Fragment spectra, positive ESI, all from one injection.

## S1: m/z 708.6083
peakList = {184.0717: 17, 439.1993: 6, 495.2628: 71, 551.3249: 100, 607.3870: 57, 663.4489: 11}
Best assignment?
Best ion formula, uncertain: C43H82NO6+. The call may need more than this one scan. Some main peaks are unassigned, so the spectrum may be mixed. Eluted at 3697 s.

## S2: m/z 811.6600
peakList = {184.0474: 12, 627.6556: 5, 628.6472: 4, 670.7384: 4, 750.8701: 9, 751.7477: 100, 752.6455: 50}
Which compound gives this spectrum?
Best ion formula, uncertain: C47H92N2O6P+. This scan alone may not settle the call. Some main peaks are unassigned, so the spectrum may be mixed. Eluted at 3711 s.

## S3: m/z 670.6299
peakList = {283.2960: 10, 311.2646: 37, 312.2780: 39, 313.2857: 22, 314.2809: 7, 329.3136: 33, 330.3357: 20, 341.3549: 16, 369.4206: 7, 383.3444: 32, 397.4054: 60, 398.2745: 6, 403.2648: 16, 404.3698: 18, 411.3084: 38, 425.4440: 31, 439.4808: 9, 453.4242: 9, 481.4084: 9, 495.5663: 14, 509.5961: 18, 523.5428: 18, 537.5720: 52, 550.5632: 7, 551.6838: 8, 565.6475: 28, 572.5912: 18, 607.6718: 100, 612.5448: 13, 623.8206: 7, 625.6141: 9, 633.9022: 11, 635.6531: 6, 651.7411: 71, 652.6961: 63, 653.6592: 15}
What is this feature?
Fragment formulas: 523.5428 C35H71O2+, 404.3698 C23H50NO4+, 330.3357 C20H44NO2+. Best ion formula, uncertain: C41H84NO5+. Eluted at 3827 s.

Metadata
Sample origin: Mus musculus
Mass spectrometer: LTQ Orbitrap Velos
Study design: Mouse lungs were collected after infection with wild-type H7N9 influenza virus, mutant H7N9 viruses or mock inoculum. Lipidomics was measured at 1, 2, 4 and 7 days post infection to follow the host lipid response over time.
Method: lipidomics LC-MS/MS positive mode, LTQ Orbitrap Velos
Treatment: mock infection (PBS)
Material: lung
Time: 2 days
Data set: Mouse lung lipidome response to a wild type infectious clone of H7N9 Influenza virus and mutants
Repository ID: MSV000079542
